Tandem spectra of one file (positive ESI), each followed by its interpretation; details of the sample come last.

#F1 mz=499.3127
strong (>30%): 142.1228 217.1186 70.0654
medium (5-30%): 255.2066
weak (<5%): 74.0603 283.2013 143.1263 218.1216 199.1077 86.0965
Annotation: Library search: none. Ranked ion formulas (unconfirmed): C24H43N4O7+ (score 0.35, explains 87%); C22H48N2O8P+ (score 0.08, explains 86%). By mass alone: 142.1228 C8H16NO+, 70.0654 C4H8N+. Often a marker: 70.0654 (proline immonium); isomers are possible. Retention 2.7 min.

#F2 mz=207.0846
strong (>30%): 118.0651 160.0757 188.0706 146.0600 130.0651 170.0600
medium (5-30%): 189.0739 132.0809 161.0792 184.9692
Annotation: [M+H]+ of C11H11NO3, probably Indolelactic acid, O=C(O)C(O)Cc1c[nH]c2ccccc12. Class: Indoles and derivatives. The selected precursor is its M+1 isotope peak. Confidence 0.85. Retention 2.7 min.

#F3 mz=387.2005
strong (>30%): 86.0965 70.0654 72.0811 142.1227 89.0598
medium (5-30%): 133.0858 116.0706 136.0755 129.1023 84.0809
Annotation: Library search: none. No confident formula. By mass alone: 142.1227 C8H16NO+, 136.0755 C8H10NO+, 129.1023 C6H13N2O+, 116.0706 C5H10NO2+, 89.0598 C4H9O2+, 86.0965 C5H12N+, 72.0811 C4H10N+, 70.0654 C4H8N+. Often a marker: 136.0755 (tyrosine immonium), 89.0598 (polyethylene glycol unit), 86.0965 (leucine or isoleucine immonium); isomers are possible. Retention 2.7 min.

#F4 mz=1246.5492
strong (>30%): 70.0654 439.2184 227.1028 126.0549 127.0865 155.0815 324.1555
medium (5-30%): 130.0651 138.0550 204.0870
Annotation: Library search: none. No confident formula. By mass alone: 155.0815 C7H11N2O2+, 138.0550 C7H8NO2+, 130.0651 C9H8N+, 127.0865 C6H11N2O+, 126.0549 C6H8NO2+, 70.0654 C4H8N+. Often a marker: 130.0651 (indole methylene), 70.0654 (proline immonium); isomers are possible. Retention 2.9 min.

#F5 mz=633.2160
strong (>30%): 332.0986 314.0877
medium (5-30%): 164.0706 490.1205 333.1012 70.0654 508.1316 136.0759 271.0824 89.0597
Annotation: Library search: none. No confident formula. By mass alone: 136.0759 C8H10NO+, 89.0597 C4H9O2+, 70.0654 C4H8N+. Retention 2.9 min.

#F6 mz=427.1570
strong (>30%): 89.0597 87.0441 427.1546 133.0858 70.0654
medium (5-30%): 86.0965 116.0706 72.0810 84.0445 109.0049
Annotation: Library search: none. No confident formula. By mass alone: 116.0706 C5H10NO2+, 89.0597 C4H9O2+, 87.0441 C4H7O2+, 86.0965 C5H12N+, 84.0445 C4H6NO+, 72.0810 C4H10N+, 70.0654 C4H8N+. Often a marker: 89.0597 (polyethylene glycol unit), 86.0965 (leucine or isoleucine immonium), 84.0445 (glutamate or glutamine fragment); isomers are possible. Retention 2.9 min.

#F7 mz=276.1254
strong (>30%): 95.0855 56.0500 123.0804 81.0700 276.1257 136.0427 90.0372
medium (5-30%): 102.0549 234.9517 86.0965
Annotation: Main product ions: 95.0855 C7H11+, 56.0500 C3H6N+. Best ion formula, uncertain: C12H22NO4S+. Confidence 0.58. Retention 3.0 min.

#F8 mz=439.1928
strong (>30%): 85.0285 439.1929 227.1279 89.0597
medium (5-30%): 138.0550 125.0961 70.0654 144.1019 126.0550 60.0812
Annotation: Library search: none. No confident formula. By mass alone: 144.1019 C7H14NO2+, 138.0550 C7H8NO2+, 126.0550 C6H8NO2+, 125.0961 C8H13O+, 89.0597 C4H9O2+, 85.0285 C4H5O2+, 70.0654 C4H8N+, 60.0812 C3H10N+. Often a marker: 89.0597 (polyethylene glycol unit), 85.0285 (the acylcarnitine marker), 70.0654 (proline immonium); isomers are possible. Retention 3.0 min.

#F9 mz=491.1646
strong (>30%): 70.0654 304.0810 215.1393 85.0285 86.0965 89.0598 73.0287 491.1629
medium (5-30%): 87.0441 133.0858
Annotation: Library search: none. Ranked ion formulas (unconfirmed): C23H27N2O10+ (score 0.18, explains 96%). By mass alone: 89.0598 C4H9O2+, 87.0441 C4H7O2+, 86.0965 C5H12N+, 85.0285 C4H5O2+, 73.0287 C3H5O2+, 70.0654 C4H8N+. Often a marker: 89.0598 (polyethylene glycol unit), 86.0965 (leucine or isoleucine immonium), 70.0654 (proline immonium); isomers are possible. Retention 3.0 min.

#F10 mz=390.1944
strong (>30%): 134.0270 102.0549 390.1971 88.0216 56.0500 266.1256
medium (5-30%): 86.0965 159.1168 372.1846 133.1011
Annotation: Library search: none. Ranked ion formulas (unconfirmed): C18H32NO6S+ (score 0.63, explains 87%). The first would be C18H31NO6S as [M+H]+. Mass differences fit H2O to 372.1846. By mass alone: 159.1168 C12H15+, 102.0549 C4H8NO2+, 86.0965 C5H12N+, 56.0500 C3H6N+. Often a marker: 86.0965 (leucine or isoleucine immonium); isomers are possible. Retention 3.0 min.

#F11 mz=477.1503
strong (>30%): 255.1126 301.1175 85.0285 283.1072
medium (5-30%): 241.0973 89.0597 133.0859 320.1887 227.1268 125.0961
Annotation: Main product ions: 301.1175 C16H17N2O4+, 255.1126 C15H15N2O2+. Likely formula C22H24N2O10 ([M+H]+, ion C22H25N2O10+). Confidence 0.81. Retention 3.0 min.

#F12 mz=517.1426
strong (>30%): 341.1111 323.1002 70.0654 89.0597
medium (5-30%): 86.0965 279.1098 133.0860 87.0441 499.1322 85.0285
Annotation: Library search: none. Ranked ion formulas (unconfirmed): C17H30N2O14P+ (score 0.85, explains 100%). The first would be C17H29N2O14P as [M+H]+. Assuming C17H30N2O14P+: peaks explained: 341.1111 C11H22N2O8P+, 323.1002 C11H20N2O7P+, 279.1098 C10H20N2O5P+, 89.0597 C4H9O2+, 86.0965 C5H12N+, 70.0654 C4H8N+. Mass differences fit H2O to 499.1322, C6H8O6 to 341.1111. Retention 3.0 min.

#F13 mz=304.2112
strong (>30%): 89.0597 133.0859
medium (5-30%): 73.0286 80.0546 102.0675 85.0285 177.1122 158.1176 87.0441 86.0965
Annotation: Fragment formulas: 177.1122 C8H17O4+, 158.1176 C8H16NO2+, 89.0597 C4H9O2+, 87.0441 C4H7O2+, 85.0285 C4H5O2+, 73.0286 C3H5O2+. Best ion formula, uncertain: C15H30NO5+. Confidence 0.51. Retention 3.0 min.

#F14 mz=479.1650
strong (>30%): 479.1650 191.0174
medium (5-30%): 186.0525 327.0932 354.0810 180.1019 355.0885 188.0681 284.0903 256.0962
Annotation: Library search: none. No confident formula. Retention 3.2 min.

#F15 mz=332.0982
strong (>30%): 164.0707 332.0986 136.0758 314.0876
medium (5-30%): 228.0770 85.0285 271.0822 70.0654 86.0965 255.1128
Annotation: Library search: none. Ranked ion formulas (unconfirmed): C13H18NO9+ (score 0.81, explains 76%). Assuming C13H18NO9+: assigned ions: 314.0876 C13H16NO8+, 164.0707 C9H10NO2+, 136.0758 C8H10NO+. Mass differences fit H2O to 314.0876. Retention 3.2 min.

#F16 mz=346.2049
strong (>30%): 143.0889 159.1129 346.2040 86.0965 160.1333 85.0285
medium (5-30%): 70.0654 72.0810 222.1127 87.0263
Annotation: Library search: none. No confident formula. By mass alone: 160.1333 C8H18NO2+, 159.1129 C7H15N2O2+, 86.0965 C5H12N+, 85.0285 C4H5O2+, 72.0810 C4H10N+, 70.0654 C4H8N+. Often a marker: 86.0965 (leucine or isoleucine immonium), 70.0654 (proline immonium); isomers are possible. Retention 3.3 min.

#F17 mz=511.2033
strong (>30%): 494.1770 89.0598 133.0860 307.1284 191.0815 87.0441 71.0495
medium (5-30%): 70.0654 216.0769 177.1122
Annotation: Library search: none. Ranked ion formulas (unconfirmed): C22H31N4O10+ (score 0.64, explains 97%); C23H35N4O5S2+ (score 0.23, explains 97%); C25H32N2NaO8+ (score 0.11, explains 92%). Assuming C22H31N4O10+: assigned ions: 494.1770 C22H28N3O10+, 89.0598 C4H9O2+. Mass differences fit NH3 to 494.1770. Retention 3.5 min.

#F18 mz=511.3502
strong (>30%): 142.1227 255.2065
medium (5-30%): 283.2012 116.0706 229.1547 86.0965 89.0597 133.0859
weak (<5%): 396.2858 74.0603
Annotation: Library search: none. No confident formula. By mass alone: 142.1227 C8H16NO+, 116.0706 C5H10NO2+, 89.0597 C4H9O2+, 86.0965 C5H12N+. Retention 3.5 min.

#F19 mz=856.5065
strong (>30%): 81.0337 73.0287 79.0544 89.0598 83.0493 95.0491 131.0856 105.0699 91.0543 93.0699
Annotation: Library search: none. No confident formula. By mass alone: 131.0856 C10H11+, 105.0699 C8H9+, 95.0491 C6H7O+, 89.0598 C4H9O2+, 83.0493 C5H7O+, 81.0337 C5H5O+, 79.0544 C6H7+, 73.0287 C3H5O2+. Often a marker: 89.0598 (polyethylene glycol unit); isomers are possible. Retention 3.7 min.

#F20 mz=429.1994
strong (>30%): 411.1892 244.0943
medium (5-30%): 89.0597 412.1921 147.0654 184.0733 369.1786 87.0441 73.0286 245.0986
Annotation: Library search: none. Ranked ion formulas (unconfirmed): C21H30N2NaO6+ (score 0.85, explains 95%). The first would be C21H30N2O6 as [M+Na]+. Assuming C21H30N2NaO6+: fragments: 411.1892 C21H28N2NaO5+, 369.1786 C19H26N2NaO4+, 244.0943 C12H15NNaO3+, 184.0733 C10H11NNaO+, 147.0654 C6H11O4+, 87.0441 C4H7O2+. Mass differences fit H2O to 411.1892. Retention 3.7 min.

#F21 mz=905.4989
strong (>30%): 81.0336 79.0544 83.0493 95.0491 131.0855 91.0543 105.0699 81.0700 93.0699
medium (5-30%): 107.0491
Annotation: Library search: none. No confident formula. By mass alone: 131.0855 C10H11+, 105.0699 C8H9+, 95.0491 C6H7O+, 91.0543 C7H7+, 83.0493 C5H7O+, 81.0700 C6H9+, 81.0336 C5H5O+, 79.0544 C6H7+. Often a marker: 91.0543 (benzyl or tropylium); isomers are possible. Retention 3.7 min.

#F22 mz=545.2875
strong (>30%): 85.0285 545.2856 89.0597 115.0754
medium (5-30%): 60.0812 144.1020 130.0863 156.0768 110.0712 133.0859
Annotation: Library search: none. No confident formula. By mass alone: 156.0768 C6H10N3O2+, 144.1020 C7H14NO2+, 130.0863 C6H12NO2+, 115.0754 C6H11O2+, 110.0712 C5H8N3+, 89.0597 C4H9O2+, 85.0285 C4H5O2+, 60.0812 C3H10N+. Often a marker: 110.0712 (histidine immonium), 89.0597 (polyethylene glycol unit), 85.0285 (the acylcarnitine marker); isomers are possible. Retention 3.8 min.

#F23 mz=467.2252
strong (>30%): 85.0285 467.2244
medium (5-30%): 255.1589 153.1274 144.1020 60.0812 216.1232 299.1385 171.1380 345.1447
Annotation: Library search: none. No confident formula. By mass alone: 171.1380 C10H19O2+, 153.1274 C10H17O+, 144.1020 C7H14NO2+, 85.0285 C4H5O2+, 60.0812 C3H10N+. Often a marker: 85.0285 (the acylcarnitine marker); isomers are possible. Retention 4.0 min.

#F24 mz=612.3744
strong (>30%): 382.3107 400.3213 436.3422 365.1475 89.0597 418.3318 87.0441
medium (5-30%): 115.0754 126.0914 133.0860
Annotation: Assigned ions: 436.3422 C26H46NO4+, 400.3213 C26H42NO2+, 382.3107 C26H40NO+. Likely formula C32H53NO10 ([M+H]+, ion C32H54NO10+). Class: Steroids and steroid derivatives. Confidence 0.86. Retention 4.0 min.

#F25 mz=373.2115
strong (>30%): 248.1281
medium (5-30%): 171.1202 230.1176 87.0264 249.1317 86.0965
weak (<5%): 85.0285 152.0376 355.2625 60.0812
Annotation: Assigned ions: 248.1281 C14H18NO3+, 230.1176 C14H16NO2+, 86.0965 C5H12N+, 85.0285 C4H5O2+. Best ion formula, uncertain: C21H29N2O4+. Confidence 0.59. Retention 4.1 min.

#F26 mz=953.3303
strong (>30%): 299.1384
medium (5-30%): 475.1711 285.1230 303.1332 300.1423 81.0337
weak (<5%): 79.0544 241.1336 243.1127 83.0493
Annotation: Peaks explained: 299.1384 C17H19N2O3+, 285.1230 C16H17N2O3+. Best ion formula, uncertain: C45H53N4O19+. Confidence 0.75. Retention 4.1 min.

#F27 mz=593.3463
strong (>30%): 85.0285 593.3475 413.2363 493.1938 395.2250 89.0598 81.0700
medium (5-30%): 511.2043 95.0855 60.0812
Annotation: Main product ions: 95.0855 C7H11+, 85.0285 C4H5O2+, 81.0700 C6H9+. Best ion formula, uncertain: C36H49O7+. Confidence 0.57. Retention 4.2 min.

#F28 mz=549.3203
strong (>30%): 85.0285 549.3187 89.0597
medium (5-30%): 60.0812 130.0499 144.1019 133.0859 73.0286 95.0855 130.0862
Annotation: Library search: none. Ranked ion formulas (unconfirmed): C26H49N2O8S+ (score 0.55, explains 97%). Assuming C26H49N2O8S+: fragments: 89.0597 C4H9O2+, 85.0285 C4H5O2+, 60.0812 C3H10N+. Retention 4.3 min.

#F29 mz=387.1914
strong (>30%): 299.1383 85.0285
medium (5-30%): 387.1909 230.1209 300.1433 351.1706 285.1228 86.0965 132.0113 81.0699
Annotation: Peaks explained: 299.1383 C17H19N2O3+, 85.0285 C4H5O2+. Best ion formula, uncertain: C21H27N2O5+. Confidence 0.83. Retention 4.4 min.

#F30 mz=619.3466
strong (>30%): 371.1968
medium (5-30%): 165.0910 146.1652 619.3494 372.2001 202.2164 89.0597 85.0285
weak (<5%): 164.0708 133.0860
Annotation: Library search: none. No confident formula. By mass alone: 146.1652 C7H20N3+, 89.0597 C4H9O2+, 85.0285 C4H5O2+. Retention 4.7 min.

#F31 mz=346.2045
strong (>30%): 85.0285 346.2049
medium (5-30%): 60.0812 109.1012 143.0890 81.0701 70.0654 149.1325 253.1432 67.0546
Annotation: Peaks explained: 109.1012 C8H13+, 85.0285 C4H5O2+, 60.0812 C3H10N+. Best ion formula, uncertain: C17H32NO4S+. Confidence 0.61. Retention 4.7 min.

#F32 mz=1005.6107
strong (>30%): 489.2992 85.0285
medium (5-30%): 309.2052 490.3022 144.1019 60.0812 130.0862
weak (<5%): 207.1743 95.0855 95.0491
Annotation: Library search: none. No confident formula. By mass alone: 144.1019 C7H14NO2+, 130.0862 C6H12NO2+, 85.0285 C4H5O2+, 60.0812 C3H10N+. Often a marker: 85.0285 (the acylcarnitine marker); isomers are possible. Retention 4.8 min.

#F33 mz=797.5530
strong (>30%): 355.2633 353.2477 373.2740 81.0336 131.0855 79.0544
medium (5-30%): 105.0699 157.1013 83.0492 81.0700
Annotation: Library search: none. No confident formula. By mass alone: 157.1013 C12H13+, 131.0855 C10H11+, 105.0699 C8H9+, 83.0492 C5H7O+, 81.0700 C6H9+, 81.0336 C5H5O+, 79.0544 C6H7+. Retention 4.8 min.

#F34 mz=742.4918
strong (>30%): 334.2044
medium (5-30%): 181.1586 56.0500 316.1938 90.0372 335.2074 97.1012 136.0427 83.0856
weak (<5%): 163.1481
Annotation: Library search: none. Ranked ion formulas (unconfirmed): C40H72NO9S+ (score 0.73, explains 98%). The first would be C40H71NO9S as [M+H]+. Assuming C40H72NO9S+: fragments: 334.2044 C16H32NO4S+, 181.1586 C12H21O+, 56.0500 C3H6N+. Retention 4.9 min.

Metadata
Organism: Homo sapiens
MS platform: Q Exactive
Study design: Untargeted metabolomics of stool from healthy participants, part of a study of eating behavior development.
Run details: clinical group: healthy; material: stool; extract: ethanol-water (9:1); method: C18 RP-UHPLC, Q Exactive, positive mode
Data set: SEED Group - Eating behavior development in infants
Tags: Metabolomics
